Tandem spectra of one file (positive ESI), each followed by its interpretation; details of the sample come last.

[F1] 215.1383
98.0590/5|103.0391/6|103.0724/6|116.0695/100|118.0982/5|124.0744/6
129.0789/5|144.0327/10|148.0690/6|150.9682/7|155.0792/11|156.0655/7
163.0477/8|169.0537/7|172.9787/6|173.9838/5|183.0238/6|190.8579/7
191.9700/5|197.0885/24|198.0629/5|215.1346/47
C10H19N2O3+; most likely C10H18N2O3 as [M+H]+. No structure assigned. Likely class: Carboxylic acids and derivatives. This scan alone may not settle the call. Observed at 36 s.
Fragment ions: 98.0590 C5H8NO+; 103.0391 C4H7O3+; 116.0695 C5H10NO2+ (loss of C5H9NO); 124.0744 C7H10NO+ (loss of C3H9NO2); 156.0655 C7H10NO3+ (loss of C3H9N)

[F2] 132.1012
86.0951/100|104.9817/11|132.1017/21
Tentatively Leucine, CC(C)CC(N)C(=O)O or a related isomer (C6H13NO2, [M+H]+). Likely class: Carboxylic acids and derivatives. This scan alone may not settle the call. Observed at 38 s.
Chance of each structure for C6H13NO2 [M+H]+: Leucine, CC(C)CC(N)C(=O)O, p=0.51; Isoleucine, CCC(C)C(N)C(=O)O, p=0.05; something else, p=0.44
Fragment ions: 86.0951 C5H12N+ (loss of CH2O2); 132.1017 precursor

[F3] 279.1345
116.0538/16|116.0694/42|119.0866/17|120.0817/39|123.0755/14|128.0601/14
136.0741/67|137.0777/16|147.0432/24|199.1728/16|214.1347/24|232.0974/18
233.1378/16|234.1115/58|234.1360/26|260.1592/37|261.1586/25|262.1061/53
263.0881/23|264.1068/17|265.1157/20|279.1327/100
The ion is C14H19N2O4+. This scan alone may not settle the call. Observed at 39 s.

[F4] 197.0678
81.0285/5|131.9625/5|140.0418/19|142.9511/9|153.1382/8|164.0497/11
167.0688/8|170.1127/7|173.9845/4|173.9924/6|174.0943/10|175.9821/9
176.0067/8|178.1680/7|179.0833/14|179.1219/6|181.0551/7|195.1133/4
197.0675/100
Best ion formula, uncertain: C10H10N2NaO+. This ion alone may not settle the call. Observed at 50 s.

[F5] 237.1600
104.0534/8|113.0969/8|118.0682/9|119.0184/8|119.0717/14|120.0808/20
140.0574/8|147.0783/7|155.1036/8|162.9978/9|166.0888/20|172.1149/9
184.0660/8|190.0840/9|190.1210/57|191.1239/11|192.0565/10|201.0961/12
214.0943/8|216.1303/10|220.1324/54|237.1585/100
Best ion formula, uncertain: C13H21N2O2+. Observed at 52 s.

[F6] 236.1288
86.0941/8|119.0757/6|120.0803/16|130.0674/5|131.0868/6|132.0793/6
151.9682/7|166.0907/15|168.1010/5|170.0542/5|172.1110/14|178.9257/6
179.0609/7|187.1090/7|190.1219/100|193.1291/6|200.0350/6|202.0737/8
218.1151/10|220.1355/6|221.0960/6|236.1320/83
Mass differences fit CH2O2 to 190.1219, CH2O2 + H2O to 172.1110. Candidate ion formulas, none certain: C13H18NO3+, score 0.81. The first would be C13H17NO3 as [M+H]+. If C13H18NO3+: fragments: 190.1219 C12H16NO+, 172.1110 C12H14N+, 168.1010 C9H14NO2+, 132.0793 C9H10N+, 120.0803 C8H10N+. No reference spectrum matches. Observed at 56 s.

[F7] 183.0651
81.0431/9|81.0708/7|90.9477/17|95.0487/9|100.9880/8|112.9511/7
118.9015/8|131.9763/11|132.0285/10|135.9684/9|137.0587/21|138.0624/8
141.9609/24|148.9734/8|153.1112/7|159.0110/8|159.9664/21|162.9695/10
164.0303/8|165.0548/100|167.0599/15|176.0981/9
C9H11O4+; most likely C9H10O4 as [M+H]+. No structure assigned. Observed at 64 s.
Fragment ions: 95.0487 C6H7O+ (loss of C3H4O3); 137.0587 C8H9O2+ (loss of CH2O2); 165.0548 C9H9O3+ (loss of H2O)

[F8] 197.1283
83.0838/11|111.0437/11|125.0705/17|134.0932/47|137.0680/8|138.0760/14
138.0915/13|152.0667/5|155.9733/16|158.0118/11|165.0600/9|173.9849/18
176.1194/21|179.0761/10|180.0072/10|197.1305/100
Small ions: 125.0705 C6H9N2O+, 111.0437 C6H7O2+. No formula scored well. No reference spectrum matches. Observed at 83 s.

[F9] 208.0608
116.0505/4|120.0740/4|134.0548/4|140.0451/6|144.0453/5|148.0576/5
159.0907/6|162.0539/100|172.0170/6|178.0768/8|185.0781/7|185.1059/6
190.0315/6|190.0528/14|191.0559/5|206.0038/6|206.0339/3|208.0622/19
C10H10NO4+; most likely C10H9NO4 as [M+H]+. No structure assigned. This scan alone may not settle the call. Observed at 98 s.
Fragment ions: 162.0539 C9H8NO2+ (loss of CH2O2)

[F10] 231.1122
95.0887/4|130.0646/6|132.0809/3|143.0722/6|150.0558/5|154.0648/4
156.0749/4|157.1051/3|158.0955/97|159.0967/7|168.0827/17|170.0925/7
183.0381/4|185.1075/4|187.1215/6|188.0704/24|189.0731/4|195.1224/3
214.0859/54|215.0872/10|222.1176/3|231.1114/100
Likely Tetrahydroharman-3-carboxylic acid, CC1NC(C(=O)O)Cc2c1[nH]c1ccccc21 (C13H14N2O2, [M+H]+). Likely class: Harmala alkaloids. Observed at 108 s.
Chance of each structure for C13H14N2O2 [M+H]+: Tetrahydroharman-3-carboxylic acid, CC1NC(C(=O)O)Cc2c1[nH]c1ccccc21, p=0.72; something else, p=0.28
Fragment ions: 130.0646 C9H8N+ indolylmethyl (quinolinium); 154.0648 C11H8N+ (loss of C2H7NO2); 158.0955 C11H12N+ (loss of C2H3NO2); 187.1215 C12H15N2+ (loss of CO2); 188.0704 C11H10NO2+ (loss of C2H5N); 214.0859 C13H12NO2+ (loss of NH3); 231.1114 precursor

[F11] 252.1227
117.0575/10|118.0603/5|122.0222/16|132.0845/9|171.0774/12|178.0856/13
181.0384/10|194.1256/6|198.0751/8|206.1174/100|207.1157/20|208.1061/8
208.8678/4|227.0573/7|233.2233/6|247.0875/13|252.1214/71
C13H18NO4+; most likely C13H17NO4 as [M+H]+. No structure assigned. Observed at 125 s.
Fragment ions: 122.0222 C6H4NO2+; 178.0856 C10H12NO2+ (loss of C3H6O2); 198.0751 C9H12NO4+ (loss of C4H6); 206.1174 C12H16NO2+ (loss of CH2O2); 252.1214 precursor

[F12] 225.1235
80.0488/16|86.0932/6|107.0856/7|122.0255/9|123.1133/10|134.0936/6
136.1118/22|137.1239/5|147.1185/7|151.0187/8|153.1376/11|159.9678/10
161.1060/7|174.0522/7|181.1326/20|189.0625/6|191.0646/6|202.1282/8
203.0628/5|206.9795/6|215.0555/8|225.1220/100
Best ion formula, uncertain: C11H17N2O3+. Observed at 132 s.

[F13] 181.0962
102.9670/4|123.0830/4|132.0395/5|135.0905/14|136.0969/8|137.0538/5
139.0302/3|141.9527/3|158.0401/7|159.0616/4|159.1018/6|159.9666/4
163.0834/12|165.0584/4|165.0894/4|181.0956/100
The ion is C9H13N2O2+. This scan alone may not settle the call. Observed at 134 s.

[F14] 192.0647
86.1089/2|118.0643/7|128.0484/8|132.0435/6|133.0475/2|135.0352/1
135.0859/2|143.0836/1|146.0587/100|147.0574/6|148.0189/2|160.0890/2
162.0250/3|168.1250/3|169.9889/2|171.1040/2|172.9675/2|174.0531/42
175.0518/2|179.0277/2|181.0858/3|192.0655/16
[M+H]+ of C10H9NO3; best candidate, uncertain: (2-oxo-2,3-dihydro-1H-indol-3-yl)acetic acid, O=C(O)CC1C(O)=Nc2ccccc21. This scan alone may not settle the call. Observed at 140 s.
Chance of each structure for C10H9NO3 [M+H]+: (2-oxo-2,3-dihydro-1H-indol-3-yl)acetic acid, O=C(O)CC1C(O)=Nc2ccccc21, p=0.53; 5-hydroxyindole-3-acetic acid, O=C(O)Cc1c[nH]c2ccc(O)cc12, p=0.04; something else, p=0.43
Fragment ions: 118.0643 C8H8N+ (loss of C2H2O3); 128.0484 C9H6N+ (loss of CH2O2 + H2O); 132.0435 C8H6NO+ (loss of C2H4O2); 146.0587 C9H8NO+ (loss of CH2O2); 192.0655 precursor

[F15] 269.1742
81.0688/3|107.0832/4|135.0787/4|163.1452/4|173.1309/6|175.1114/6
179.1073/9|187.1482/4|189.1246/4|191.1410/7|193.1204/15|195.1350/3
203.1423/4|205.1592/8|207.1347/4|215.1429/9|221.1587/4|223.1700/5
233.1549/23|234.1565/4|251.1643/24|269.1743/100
The ion is C15H25O4+. This scan alone may not settle the call. Observed at 141 s.

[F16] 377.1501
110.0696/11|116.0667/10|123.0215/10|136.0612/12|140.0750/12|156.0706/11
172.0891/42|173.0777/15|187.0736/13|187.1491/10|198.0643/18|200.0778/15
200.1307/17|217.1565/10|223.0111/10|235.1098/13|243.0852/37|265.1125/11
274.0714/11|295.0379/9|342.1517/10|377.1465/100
Small ions: 136.0612 C5H6N5+. Possible markers: 136.0612 (protonated adenine). No formula scored well. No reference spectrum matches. Observed at 143 s.

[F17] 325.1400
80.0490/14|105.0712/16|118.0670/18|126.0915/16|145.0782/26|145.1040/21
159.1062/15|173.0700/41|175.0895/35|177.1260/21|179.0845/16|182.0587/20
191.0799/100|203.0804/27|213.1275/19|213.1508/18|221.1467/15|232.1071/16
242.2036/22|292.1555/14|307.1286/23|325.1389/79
Best ion formula, uncertain: C15H21N2O6+. This spectrum alone may not be enough to confirm it. Observed at 143 s.

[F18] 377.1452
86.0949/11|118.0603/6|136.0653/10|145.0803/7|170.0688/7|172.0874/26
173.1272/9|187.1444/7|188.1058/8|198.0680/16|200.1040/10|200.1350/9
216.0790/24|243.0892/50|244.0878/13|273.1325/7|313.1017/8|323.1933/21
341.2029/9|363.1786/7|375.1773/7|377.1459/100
The ion is C17H21N4O6+. Observed at 144 s.

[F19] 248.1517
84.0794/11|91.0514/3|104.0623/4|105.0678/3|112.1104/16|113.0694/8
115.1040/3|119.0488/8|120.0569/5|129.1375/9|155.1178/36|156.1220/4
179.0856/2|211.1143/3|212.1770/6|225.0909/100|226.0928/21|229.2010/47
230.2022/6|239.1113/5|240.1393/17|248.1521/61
Small ions: 155.1178 C8H15N2O+, 129.1375 C7H17N2+. No formula scored well. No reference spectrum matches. Observed at 144 s.

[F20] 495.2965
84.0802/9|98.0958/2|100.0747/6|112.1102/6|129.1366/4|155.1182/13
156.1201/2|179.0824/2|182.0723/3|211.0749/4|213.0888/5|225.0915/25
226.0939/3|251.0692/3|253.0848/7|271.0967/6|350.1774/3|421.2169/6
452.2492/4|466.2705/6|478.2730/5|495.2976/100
Small ions: 98.0958 C6H12N+, 84.0802 C5H10N+. Possible markers: 84.0802 (lysine or pipecolate immonium). No formula scored well. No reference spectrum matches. Observed at 145 s.

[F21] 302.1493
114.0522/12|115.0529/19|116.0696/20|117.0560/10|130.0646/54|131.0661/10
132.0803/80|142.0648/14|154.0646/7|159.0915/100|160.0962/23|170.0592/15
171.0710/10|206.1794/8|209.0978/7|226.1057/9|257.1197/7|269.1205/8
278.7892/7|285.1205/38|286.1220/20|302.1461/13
Likely trp-pro, NC(Cc1c[nH]c2ccccc12)C(=O)N1CCCC1C(=O)O or a close isomer (C16H19N3O3, [M+H]+). Likely class: Carboxylic acids and derivatives. Observed at 145 s.
Chance of each structure for C16H19N3O3 [M+H]+: trp-pro, NC(Cc1c[nH]c2ccccc12)C(=O)N1CCCC1C(=O)O, p=0.78; something else, p=0.22
Fragment ions: 115.0529 C9H7+; 116.0696 C5H10NO2+; 130.0646 C9H8N+; 132.0803 C9H10N+; 142.0648 C10H8N+; 154.0646 C11H8N+; 159.0915 C10H11N2+; 170.0592 C11H8NO+; 302.1461 precursor

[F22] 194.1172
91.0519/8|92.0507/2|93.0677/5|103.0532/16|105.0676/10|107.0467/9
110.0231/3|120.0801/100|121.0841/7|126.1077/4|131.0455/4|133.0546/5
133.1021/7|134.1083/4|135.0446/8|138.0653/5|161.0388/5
Likely Ethyl L-phenylalanate, CCOC(=O)C(N)Cc1ccccc1 (C11H15NO2, [M+H]+). Likely class: Carboxylic acids and derivatives. This scan alone may not settle the call. Observed at 145 s.
Chance of each structure for C11H15NO2 [M+H]+: Ethyl L-phenylalanate, CCOC(=O)C(N)Cc1ccccc1, p=0.76; something else, p=0.24
Fragment ions: 103.0532 C8H7+ (loss of C3H9NO2); 120.0801 C8H10N+ phenylalanine immonium

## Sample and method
Organism or sample type: Homo sapiens
Instrument: maXis
Clinical group: healthy
Extract: methanol-water (1:1)
Material: feces
Method: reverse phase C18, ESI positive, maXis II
Dataset: twin study
